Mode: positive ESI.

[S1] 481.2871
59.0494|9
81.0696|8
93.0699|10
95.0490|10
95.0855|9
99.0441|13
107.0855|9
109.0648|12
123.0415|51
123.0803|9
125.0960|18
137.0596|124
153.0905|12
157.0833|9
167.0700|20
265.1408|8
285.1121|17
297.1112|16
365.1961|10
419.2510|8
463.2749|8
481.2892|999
Ranked ion formulas (unconfirmed): C23H42N2NaO7+ 0.14. Fragments with one fitting formula: 137.0596 C8H9O2+, 125.0960 C8H13O+, 123.0803 C8H11O+, 109.0648 C7H9O+, 107.0855 C8H11+, 99.0441 C5H7O2+, 95.0855 C7H11+, 95.0490 C6H7O+, 93.0699 C7H9+, 81.0696 C6H9+, 59.0494 C3H7O+. Observed at 4.7 min.

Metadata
Source given for the study: built environment
Instrument: Q Exactive
Setting: office building
Surface location: floor_addIfOfficeOrLab
Material: linoleum surface swab
Extract: 50% ethanol
Method: C18 positive ESI Q Exactive Plus
Project: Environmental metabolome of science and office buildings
